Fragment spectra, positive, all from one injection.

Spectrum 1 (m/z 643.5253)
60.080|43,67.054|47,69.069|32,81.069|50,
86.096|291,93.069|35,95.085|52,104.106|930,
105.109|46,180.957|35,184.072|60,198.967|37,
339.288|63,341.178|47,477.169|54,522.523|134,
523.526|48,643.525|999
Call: Fragments with one fitting formula: 104.106 C5H14NO+, 95.085 C7H11+, 86.096 C5H12N+, 81.069 C6H9+, 67.054 C5H7+. Often a marker: 104.106 (choline); isomers are possible. tR 774 s.

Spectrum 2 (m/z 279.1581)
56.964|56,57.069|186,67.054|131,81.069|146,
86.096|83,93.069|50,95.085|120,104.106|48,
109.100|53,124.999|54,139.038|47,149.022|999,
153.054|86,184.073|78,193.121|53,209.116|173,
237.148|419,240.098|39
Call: Likely formula C16H22O4 ([M+H]+, ion C16H23O4+). (p = 0.86). tR 773 s.
Assigned peaks: 57.069: C4H9+ | 67.054: C5H7+ | 81.069: C6H9+ | 93.069: C7H9+ | 95.085: C7H11+ | 109.100: C8H13+ | 139.038: C7H7O3+ | 149.022: C8H5O3+ | 153.054: C8H9O3+ | 193.121: C12H17O2+ (C4H6O2 lost) | 209.116: C12H17O3+ (C4H6O lost) | 237.148: C14H21O3+ (C2H2O lost)
Possible structures for C16H22O4 [M+H]+ (probability): Dibutyl phthalate, CCCCOC(=O)c1ccccc1C(=O)OCCCC: 20% | Diisobutyl phthalate, CC(C)COC(=O)c1ccccc1C(=O)OCC(C)C: 5% | not listed: 75%

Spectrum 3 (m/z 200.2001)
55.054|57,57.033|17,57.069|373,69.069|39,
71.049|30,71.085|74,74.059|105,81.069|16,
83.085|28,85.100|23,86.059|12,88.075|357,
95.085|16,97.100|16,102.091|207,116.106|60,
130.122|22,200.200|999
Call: [M+H]+ of C12H25NO; probably Dodecanamide, CCCCCCCCCCCC(N)=O or a near isomer. Likely class: Fatty Acyls. (p = 0.76). tR 773 s.
Assigned peaks: 55.054: C4H7+ | 57.033: C3H5O+ | 57.069: C4H9+ | 69.069: C5H9+ | 71.049: C4H7O+ | 71.085: C5H11+ | 74.059: C3H8NO+ | 81.069: C6H9+ | 83.085: C6H11+ | 85.100: C6H13+ | 88.075: C4H10NO+ | 95.085: C7H11+ | 97.100: C7H13+ | 102.091: C5H12NO+ (C7H14 lost) | 116.106: C6H14NO+ (C6H12 lost) | 130.122: C7H16NO+ (C5H10 lost) | 200.200: C12H26NO+ precursor
Possible structures for C12H25NO [M+H]+ (probability): Dodecanamide, CCCCCCCCCCCC(N)=O: 76% | not listed: 24%

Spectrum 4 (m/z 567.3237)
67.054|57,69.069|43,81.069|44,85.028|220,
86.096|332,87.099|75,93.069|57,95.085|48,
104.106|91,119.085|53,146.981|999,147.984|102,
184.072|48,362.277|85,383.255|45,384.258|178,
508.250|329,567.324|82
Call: Tentatively the lipid LPC 20:4 (C28H50NO7P, [M+Na]+). The selected precursor is its M+1 isotope peak. (p = 0.59). tR 780 s.

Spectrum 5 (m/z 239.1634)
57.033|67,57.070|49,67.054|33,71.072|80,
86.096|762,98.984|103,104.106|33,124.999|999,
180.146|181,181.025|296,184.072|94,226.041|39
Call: Fragments with one fitting formula: 86.096 C5H12N+, 57.033 C3H5O+. tR 779 s.

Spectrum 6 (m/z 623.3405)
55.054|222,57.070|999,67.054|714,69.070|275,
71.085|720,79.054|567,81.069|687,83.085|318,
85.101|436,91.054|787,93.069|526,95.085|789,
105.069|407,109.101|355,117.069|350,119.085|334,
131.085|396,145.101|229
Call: Ion formula C33H51O11+; adduct and structure open. Likely class: Steroids and steroid derivatives. This scan alone may not settle the call. (p = 0.94). tR 771 s.
Assigned peaks: 55.054: C4H7+ | 57.070: C4H9+ | 67.054: C5H7+ | 69.070: C5H9+ | 71.085: C5H11+ | 79.054: C6H7+ | 81.069: C6H9+ | 83.085: C6H11+ | 85.101: C6H13+ | 91.054: C7H7+ | 93.069: C7H9+ | 95.085: C7H11+ | 105.069: C8H9+ | 109.101: C8H13+ | 117.069: C9H9+ | 119.085: C9H11+ | 131.085: C10H11+ | 145.101: C11H13+

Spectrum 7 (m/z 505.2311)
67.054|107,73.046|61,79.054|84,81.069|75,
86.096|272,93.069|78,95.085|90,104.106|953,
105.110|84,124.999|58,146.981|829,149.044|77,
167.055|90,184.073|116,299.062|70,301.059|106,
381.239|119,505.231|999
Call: Fragments with one fitting formula: 104.106 C5H14NO+, 95.085 C7H11+, 93.069 C7H9+, 86.096 C5H12N+, 81.069 C6H9+, 79.054 C6H7+, 67.054 C5H7+. Often a marker: 104.106 (choline); isomers are possible. tR 776 s.

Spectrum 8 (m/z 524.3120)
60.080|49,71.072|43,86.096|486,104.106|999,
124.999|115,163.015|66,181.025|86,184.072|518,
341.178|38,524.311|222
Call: Best ion formula, uncertain: C28H47NO6P+. Likely class: Glycerophospholipids. (p = 0.70). tR 776 s.
Assigned peaks: 60.080: C3H10N+ | 86.096: C5H12N+ | 104.106: C5H14NO+ | 124.999: C2H6O4P+ | 163.015: C5H8O4P+ | 181.025: C5H10O5P+ | 184.072: C5H15NO4P+ | 524.311: C28H47NO6P+ precursor

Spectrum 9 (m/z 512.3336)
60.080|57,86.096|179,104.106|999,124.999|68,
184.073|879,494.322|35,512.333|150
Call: Tentatively the lipid LPC 16:0;O (C24H50NO8P, [M+H]+). (p = 0.99). tR 779 s.
Assigned peaks: 60.080: C3H10N+ | 86.096: C5H12N+ | 104.106: C5H14NO+ | 124.999: C2H6O4P+ | 184.073: C5H15NO4P+ | 512.333: C24H51NO8P+ precursor

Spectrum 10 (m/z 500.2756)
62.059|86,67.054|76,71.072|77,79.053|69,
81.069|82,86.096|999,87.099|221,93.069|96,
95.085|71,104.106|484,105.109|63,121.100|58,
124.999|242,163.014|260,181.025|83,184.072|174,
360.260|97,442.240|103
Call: Probably LPE 20:5, C25H42NO7P, as [M+H]+. This scan alone may not settle the call. (p = 0.76). tR 777 s.
Assigned peaks: 62.059: C2H8NO+ | 67.054: C5H7+ | 79.053: C6H7+ | 81.069: C6H9+ | 86.096: C5H12N+ | 93.069: C7H9+ | 95.085: C7H11+ | 104.106: C5H14NO+ | 121.100: C9H13+ | 124.999: C2H6O4P+ | 163.014: C5H8O4P+ | 181.025: C5H10O5P+ | 184.072: C5H15NO4P+

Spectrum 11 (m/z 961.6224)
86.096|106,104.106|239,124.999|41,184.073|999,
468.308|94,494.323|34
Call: Fragments with one fitting formula: 104.106 C5H14NO+, 86.096 C5H12N+. Often a marker: 104.106 (choline); isomers are possible. tR 777 s.

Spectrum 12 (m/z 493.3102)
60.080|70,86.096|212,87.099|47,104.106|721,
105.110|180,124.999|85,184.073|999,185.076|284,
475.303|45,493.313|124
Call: Tentatively the lipid LPC 16:2 (C24H46NO7P, [M+H]+). The selected precursor is its M+1 isotope peak. (p = 0.62). tR 774 s.

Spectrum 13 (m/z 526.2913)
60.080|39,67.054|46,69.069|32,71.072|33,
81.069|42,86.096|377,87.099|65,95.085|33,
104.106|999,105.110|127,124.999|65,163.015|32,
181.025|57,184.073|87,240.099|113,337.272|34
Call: Likely formula C27H44NO7P ([M+H]+, ion C27H45NO7P+). This scan alone may not settle the call. (p = 0.73). tR 780 s.
Assigned peaks: 67.054: C5H7+ | 81.069: C6H9+ | 86.096: C5H12N+ | 104.106: C5H14NO+ | 124.999: C2H6O4P+ | 181.025: C5H10O5P+ | 184.073: C5H15NO4P+ | 240.099: C8H19NO5P+

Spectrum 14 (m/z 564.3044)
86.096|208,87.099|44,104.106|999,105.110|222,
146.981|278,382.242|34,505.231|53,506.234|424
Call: Tentatively the lipid LPC 20:5 (C28H48NO7P, [M+Na]+). (p = 0.64). tR 775 s.
Assigned peaks: 86.096: C5H12N+ | 104.106: C5H14NO+ | 146.981: C2H5NaO4P+

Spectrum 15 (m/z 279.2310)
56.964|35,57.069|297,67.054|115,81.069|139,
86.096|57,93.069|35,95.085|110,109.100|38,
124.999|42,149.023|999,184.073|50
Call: Ion formula C18H31O2+; adduct and structure open. Some main peaks are unassigned, so the spectrum may be mixed. tR 772 s.

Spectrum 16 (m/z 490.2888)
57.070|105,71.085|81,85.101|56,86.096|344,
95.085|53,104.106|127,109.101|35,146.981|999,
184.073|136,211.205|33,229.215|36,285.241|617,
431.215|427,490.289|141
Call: Tentatively the lipid LPC 14:0 (C22H46NO7P, [M+Na]+). (p = 0.67). tR 772 s.
Assigned peaks: 57.070: C4H9+ | 71.085: C5H11+ | 85.101: C6H13+ | 86.096: C5H12N+ | 95.085: C7H11+ | 104.106: C5H14NO+ | 146.981: C2H5NaO4P+ | 285.241: C17H33O3+ | 431.215: C19H37NaO7P+ (C3H9N lost) | 490.289: C22H46NNaO7P+ precursor

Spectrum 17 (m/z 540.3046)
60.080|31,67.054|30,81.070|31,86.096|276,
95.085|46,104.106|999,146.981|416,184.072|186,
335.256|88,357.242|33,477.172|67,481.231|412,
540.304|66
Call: Tentatively the lipid LPC 18:3 (C26H48NO7P, [M+Na]+). (p = 0.61). tR 774 s.
Assigned peaks: 86.096: C5H12N+ | 95.085: C7H11+ | 104.106: C5H14NO+ | 146.981: C2H5NaO4P+ | 335.256: C21H35O3+ | 540.304: C26H48NNaO7P+ precursor

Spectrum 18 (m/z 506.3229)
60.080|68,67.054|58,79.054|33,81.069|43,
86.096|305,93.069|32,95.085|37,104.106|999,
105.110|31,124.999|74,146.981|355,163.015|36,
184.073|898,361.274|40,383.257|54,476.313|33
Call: Likely formula C25H48NO7P ([M+H]+, ion C25H49NO7P+). Likely class: Glycerophospholipids. (p = 0.92). tR 779 s.
Assigned peaks: 60.080: C3H10N+ | 67.054: C5H7+ | 81.069: C6H9+ | 86.096: C5H12N+ | 104.106: C5H14NO+ | 124.999: C2H6O4P+ | 184.073: C5H15NO4P+

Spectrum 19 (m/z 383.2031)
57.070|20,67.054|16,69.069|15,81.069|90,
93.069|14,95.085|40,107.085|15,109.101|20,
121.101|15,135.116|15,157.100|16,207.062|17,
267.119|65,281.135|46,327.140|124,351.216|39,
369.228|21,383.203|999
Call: Ion formula C18H32NaO7+; adduct and structure open. Likely class: Carboxylic acids and derivatives. This scan alone may not settle the call. (p = 0.97). tR 771 s.
Assigned peaks: 57.070: C4H9+ | 67.054: C5H7+ | 69.069: C5H9+ | 81.069: C6H9+ | 93.069: C7H9+ | 95.085: C7H11+ | 107.085: C8H11+ | 109.101: C8H13+ | 121.101: C9H13+ | 135.116: C10H15+ | 157.100: C12H13+ | 207.062: C9H12NaO4+ | 267.119: C12H20NaO5+ | 281.135: C13H22NaO5+ | 383.203: C18H32NaO7+ precursor

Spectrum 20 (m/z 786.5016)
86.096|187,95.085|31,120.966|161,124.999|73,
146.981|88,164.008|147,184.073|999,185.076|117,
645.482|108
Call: Best ion formula, uncertain: C43H74NNaO8P+. (p = 0.77). tR 771 s.
Assigned peaks: 86.096: C5H12N+ | 146.981: C2H5NaO4P+ | 164.008: C2H8NNaO4P+

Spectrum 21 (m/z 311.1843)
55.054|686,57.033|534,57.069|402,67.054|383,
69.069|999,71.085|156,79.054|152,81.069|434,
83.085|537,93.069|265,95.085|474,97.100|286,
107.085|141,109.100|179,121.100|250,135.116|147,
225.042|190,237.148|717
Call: Best ion formula, uncertain: C17H27O5+. (p = 0.89). tR 775 s.
Assigned peaks: 55.054: C4H7+ | 57.033: C3H5O+ | 57.069: C4H9+ | 67.054: C5H7+ | 69.069: C5H9+ | 71.085: C5H11+ | 79.054: C6H7+ | 81.069: C6H9+ | 83.085: C6H11+ | 93.069: C7H9+ | 95.085: C7H11+ | 97.100: C7H13+ | 107.085: C8H11+ | 109.100: C8H13+ | 121.100: C9H13+ | 135.116: C10H15+ | 237.148: C14H21O3+ (C3H6O2 lost)

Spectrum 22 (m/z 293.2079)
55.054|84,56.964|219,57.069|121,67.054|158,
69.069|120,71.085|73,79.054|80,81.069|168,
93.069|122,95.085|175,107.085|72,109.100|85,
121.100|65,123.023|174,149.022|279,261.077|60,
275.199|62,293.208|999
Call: Best ion formula, uncertain: C16H30NaO3+. This ion alone may not settle the call. (p = 0.65). tR 773 s.
Assigned peaks: 55.054: C4H7+ | 57.069: C4H9+ | 67.054: C5H7+ | 69.069: C5H9+ | 71.085: C5H11+ | 79.054: C6H7+ | 81.069: C6H9+ | 93.069: C7H9+ | 95.085: C7H11+ | 107.085: C8H11+ | 109.100: C8H13+ | 121.100: C9H13+ | 293.208: C16H30NaO3+ precursor

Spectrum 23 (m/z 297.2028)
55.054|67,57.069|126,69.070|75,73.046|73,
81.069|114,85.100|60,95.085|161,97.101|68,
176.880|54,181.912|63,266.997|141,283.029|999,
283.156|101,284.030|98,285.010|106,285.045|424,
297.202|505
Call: Likely formula C15H30O4 ([M+Na]+, ion C15H30NaO4+). tR 776 s.

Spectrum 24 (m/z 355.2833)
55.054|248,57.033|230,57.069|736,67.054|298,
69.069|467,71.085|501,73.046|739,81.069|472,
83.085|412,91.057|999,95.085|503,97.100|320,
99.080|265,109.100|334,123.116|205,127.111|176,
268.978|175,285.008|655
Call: Likely formula C21H38O4 ([M+H]+, ion C21H39O4+). (p = 0.94). tR 775 s.
Assigned peaks: 55.054: C4H7+ | 57.033: C3H5O+ | 57.069: C4H9+ | 67.054: C5H7+ | 69.069: C5H9+ | 71.085: C5H11+ | 81.069: C6H9+ | 83.085: C6H11+ | 95.085: C7H11+ | 97.100: C7H13+ | 99.080: C6H11O+ | 109.100: C8H13+ | 123.116: C9H15+ | 127.111: C8H15O+

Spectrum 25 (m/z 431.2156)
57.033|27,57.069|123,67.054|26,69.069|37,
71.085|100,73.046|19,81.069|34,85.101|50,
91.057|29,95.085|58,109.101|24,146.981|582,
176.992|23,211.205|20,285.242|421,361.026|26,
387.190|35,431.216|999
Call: Fragments with one fitting formula: 95.085 C7H11+, 85.101 C6H13+, 81.069 C6H9+, 71.085 C5H11+, 69.069 C5H9+, 57.069 C4H9+. tR 777 s.

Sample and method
Source: Homo sapiens
Instrument: Orbitrap Fusion Lumos
This injection: method: C18 HSS T3, positive mode; extract: cold ethanol protein precipitation; group: suite 2 material C; material: plasma (NIST RM 8231 suite)
Dataset: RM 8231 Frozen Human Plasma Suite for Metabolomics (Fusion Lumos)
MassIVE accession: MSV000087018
